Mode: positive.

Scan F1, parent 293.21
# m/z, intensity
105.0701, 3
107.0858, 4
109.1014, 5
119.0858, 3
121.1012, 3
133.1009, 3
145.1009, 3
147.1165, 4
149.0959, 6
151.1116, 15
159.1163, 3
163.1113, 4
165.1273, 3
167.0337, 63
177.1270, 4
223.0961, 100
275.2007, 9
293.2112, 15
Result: By mass alone: 151.1116 C10H15O+, 149.0959 C10H13O+. Elutes at 4.7 min.

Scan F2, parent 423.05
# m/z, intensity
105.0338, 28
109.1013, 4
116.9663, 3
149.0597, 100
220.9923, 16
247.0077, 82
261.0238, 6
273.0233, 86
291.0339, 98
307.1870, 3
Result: Unassigned. Elutes at 4.8 min.

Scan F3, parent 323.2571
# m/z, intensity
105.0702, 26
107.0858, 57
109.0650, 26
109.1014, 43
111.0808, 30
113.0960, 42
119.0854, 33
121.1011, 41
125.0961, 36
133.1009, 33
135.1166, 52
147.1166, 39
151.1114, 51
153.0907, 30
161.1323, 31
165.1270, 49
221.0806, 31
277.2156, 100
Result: By mass alone: 161.1323 C12H17+, 147.1166 C11H15+, 135.1166 C10H15+, 133.1009 C10H13+, 125.0961 C8H13O+, 121.1011 C9H13+, 119.0854 C9H11+, 113.0960 C7H13O+, 111.0808 C7H11O+, 109.1014 C8H13+, 109.0650 C7H9O+, 107.0858 C8H11+, 105.0702 C8H9+. Elutes at 4.6 min.

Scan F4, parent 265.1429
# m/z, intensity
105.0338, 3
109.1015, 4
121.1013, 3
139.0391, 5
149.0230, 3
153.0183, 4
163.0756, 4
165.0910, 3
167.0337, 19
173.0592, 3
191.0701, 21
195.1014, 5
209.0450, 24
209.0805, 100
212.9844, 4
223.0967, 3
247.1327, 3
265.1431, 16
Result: Not annotated. Elutes at 5.0 min.

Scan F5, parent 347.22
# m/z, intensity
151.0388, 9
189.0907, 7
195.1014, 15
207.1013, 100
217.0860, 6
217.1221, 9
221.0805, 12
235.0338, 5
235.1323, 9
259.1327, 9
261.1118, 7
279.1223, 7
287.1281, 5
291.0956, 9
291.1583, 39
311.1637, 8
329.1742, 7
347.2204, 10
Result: No annotation. Elutes at 5.3 min.

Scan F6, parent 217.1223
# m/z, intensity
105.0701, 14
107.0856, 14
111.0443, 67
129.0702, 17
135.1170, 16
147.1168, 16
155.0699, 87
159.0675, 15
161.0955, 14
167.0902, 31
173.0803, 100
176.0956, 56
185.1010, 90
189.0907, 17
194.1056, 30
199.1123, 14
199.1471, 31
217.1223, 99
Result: By mass alone: 147.1168 C11H15+, 135.1170 C10H15+, 129.0702 C10H9+, 111.0443 C6H7O2+, 107.0856 C8H11+, 105.0701 C8H9+. Elutes at 4.5 min.

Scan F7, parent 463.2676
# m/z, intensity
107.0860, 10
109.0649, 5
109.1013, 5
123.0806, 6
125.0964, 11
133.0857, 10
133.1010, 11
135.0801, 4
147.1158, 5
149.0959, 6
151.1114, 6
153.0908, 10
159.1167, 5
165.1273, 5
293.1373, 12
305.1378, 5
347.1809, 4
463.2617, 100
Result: By mass alone: 165.1273 C11H17O+, 159.1167 C12H15+, 149.0959 C10H13O+, 133.1010 C10H13+, 133.0857 C6H13O3+, 125.0964 C8H13O+, 123.0806 C8H11O+, 109.1013 C8H13+, 109.0649 C7H9O+, 107.0860 C8H11+. Possible markers: 133.0857 (polyethylene glycol unit). Elutes at 4.6 min.

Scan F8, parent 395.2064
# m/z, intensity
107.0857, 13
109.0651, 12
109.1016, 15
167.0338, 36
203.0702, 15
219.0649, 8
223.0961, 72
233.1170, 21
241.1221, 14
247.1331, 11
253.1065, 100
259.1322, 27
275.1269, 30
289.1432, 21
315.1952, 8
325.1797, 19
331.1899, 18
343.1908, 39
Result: By mass alone: 109.1016 C8H13+, 109.0651 C7H9O+, 107.0857 C8H11+. Elutes at 5.3 min.

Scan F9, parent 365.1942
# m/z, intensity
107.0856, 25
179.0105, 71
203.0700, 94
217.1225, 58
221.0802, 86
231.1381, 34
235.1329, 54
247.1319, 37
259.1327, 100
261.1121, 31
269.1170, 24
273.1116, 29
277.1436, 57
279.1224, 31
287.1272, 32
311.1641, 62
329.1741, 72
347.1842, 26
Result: By mass alone: 107.0856 C8H11+. Elutes at 5.1 min.

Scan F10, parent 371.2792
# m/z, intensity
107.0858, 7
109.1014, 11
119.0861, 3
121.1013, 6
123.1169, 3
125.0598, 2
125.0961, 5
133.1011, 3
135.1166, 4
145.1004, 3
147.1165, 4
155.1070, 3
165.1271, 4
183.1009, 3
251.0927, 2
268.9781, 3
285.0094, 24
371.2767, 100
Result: By mass alone: 165.1271 C11H17O+, 155.1070 C9H15O2+, 147.1165 C11H15+, 145.1004 C11H13+, 135.1166 C10H15+, 133.1011 C10H13+, 125.0961 C8H13O+, 125.0598 C7H9O2+, 123.1169 C9H15+, 121.1013 C9H13+, 119.0861 C9H11+, 109.1014 C8H13+, 107.0858 C8H11+. Elutes at 4.4 min.

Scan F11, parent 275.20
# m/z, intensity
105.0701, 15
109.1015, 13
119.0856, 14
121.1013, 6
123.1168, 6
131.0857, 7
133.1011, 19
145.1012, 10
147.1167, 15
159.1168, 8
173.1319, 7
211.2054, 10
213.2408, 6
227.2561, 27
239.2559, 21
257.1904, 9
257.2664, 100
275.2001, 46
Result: By mass alone: 173.1319 C13H17+, 159.1168 C12H15+, 147.1167 C11H15+, 145.1012 C11H13+, 133.1011 C10H13+, 131.0857 C10H11+, 123.1168 C9H15+, 121.1013 C9H13+, 119.0856 C9H11+, 109.1015 C8H13+, 105.0701 C8H9+. Elutes at 4.5 min.

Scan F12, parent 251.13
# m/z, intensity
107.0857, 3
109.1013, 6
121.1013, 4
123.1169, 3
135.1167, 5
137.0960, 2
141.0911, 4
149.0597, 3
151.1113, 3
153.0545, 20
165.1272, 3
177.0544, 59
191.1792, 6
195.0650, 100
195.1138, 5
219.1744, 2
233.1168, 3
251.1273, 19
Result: Reads as calcium adduct ion (CaC11H24O2Na+). Elutes at 5.1 min.

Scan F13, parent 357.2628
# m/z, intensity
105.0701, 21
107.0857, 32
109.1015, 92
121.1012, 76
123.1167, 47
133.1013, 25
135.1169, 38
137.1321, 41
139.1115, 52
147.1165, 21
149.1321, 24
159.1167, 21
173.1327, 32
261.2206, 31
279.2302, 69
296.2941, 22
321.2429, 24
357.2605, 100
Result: By mass alone: 173.1327 C13H17+, 159.1167 C12H15+, 149.1321 C11H17+, 147.1165 C11H15+, 139.1115 C9H15O+, 137.1321 C10H17+, 135.1169 C10H15+, 133.1013 C10H13+, 123.1167 C9H15+, 121.1012 C9H13+, 109.1015 C8H13+, 107.0857 C8H11+, 105.0701 C8H9+. Elutes at 5.2 min.

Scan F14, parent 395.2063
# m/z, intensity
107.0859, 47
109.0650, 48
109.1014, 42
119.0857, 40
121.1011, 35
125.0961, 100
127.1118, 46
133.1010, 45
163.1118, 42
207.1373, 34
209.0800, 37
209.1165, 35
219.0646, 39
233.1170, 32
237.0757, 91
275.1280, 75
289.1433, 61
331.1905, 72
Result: By mass alone: 163.1118 C11H15O+, 133.1010 C10H13+, 127.1118 C8H15O+, 125.0961 C8H13O+, 121.1011 C9H13+, 119.0857 C9H11+, 109.1014 C8H13+, 109.0650 C7H9O+, 107.0859 C8H11+. Elutes at 4.6 min.

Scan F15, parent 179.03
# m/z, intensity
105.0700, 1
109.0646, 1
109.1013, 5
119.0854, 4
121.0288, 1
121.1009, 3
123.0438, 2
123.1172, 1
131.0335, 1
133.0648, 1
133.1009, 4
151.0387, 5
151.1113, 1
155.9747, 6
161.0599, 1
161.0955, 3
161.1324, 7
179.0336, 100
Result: By mass alone: 123.0438 C7H7O2+. Elutes at 5.2 min.

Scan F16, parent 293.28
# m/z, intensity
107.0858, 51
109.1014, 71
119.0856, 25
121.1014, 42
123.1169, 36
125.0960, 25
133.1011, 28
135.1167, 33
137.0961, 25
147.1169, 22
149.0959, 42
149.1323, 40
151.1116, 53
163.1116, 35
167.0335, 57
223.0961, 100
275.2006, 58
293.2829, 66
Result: No confident match or formula. Elutes at 4.6 min.

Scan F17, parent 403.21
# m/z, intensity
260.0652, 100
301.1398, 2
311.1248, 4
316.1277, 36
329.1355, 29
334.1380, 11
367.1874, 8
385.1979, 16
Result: Not annotated. Elutes at 4.9 min.

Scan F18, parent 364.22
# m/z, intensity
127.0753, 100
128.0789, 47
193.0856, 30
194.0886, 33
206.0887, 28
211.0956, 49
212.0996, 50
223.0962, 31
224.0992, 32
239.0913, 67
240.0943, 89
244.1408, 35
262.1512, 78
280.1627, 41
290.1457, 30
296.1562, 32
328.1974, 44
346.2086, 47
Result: By mass alone: 127.0753 C7H11O2+. Elutes at 5.3 min.

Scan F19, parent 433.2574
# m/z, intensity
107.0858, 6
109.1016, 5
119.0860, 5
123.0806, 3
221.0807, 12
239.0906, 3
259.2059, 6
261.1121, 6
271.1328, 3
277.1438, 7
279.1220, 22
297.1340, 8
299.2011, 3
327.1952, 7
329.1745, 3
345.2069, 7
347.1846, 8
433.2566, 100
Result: By mass alone: 123.0806 C8H11O+, 119.0860 C9H11+, 109.1016 C8H13+, 107.0858 C8H11+. Elutes at 4.5 min.

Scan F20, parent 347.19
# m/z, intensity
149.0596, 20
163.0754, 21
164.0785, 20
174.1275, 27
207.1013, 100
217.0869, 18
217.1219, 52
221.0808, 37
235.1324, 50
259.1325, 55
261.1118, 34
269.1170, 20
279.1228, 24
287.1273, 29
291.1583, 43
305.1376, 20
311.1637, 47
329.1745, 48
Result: By mass alone: 174.1275 C12H16N+. Elutes at 5.2 min.

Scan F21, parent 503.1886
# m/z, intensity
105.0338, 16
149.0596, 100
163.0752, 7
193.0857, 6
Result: Not annotated. Elutes at 5.0 min.

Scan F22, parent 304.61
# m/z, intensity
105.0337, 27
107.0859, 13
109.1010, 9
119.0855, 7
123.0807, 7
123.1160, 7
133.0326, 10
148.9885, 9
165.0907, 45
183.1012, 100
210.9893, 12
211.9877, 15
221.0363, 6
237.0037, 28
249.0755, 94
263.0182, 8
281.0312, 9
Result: Unknown. Elutes at 4.8 min.

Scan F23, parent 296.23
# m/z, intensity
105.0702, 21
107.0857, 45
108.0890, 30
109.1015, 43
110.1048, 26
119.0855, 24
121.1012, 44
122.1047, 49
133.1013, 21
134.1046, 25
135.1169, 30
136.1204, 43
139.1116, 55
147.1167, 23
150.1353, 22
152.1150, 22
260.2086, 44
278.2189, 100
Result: Ion formula C18H31O3+; adduct and structure open. The selected precursor is its M+1 isotope peak. Elutes at 4.5 min.

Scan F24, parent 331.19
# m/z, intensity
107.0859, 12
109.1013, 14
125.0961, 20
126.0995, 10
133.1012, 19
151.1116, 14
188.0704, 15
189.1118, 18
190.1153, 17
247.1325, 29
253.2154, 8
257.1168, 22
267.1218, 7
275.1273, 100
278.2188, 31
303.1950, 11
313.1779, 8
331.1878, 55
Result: By mass alone: 151.1116 C10H15O+, 133.1012 C10H13+, 125.0961 C8H13O+, 109.1013 C8H13+, 107.0859 C8H11+. Elutes at 4.5 min.

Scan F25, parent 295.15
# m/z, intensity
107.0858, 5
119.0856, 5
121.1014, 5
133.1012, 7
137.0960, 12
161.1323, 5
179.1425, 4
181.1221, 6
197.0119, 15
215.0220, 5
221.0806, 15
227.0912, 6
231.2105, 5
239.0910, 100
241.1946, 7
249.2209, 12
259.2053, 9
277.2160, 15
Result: By mass alone: 137.0960 C9H13O+, 133.1012 C10H13+, 121.1014 C9H13+, 119.0856 C9H11+. Elutes at 5.3 min.

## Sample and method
The study covers: Homo sapiens, Felis catus
MS platform: qExactive
Sample: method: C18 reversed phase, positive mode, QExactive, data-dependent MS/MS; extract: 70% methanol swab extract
Project: Fermentation Festival Samples GNPS
Accession: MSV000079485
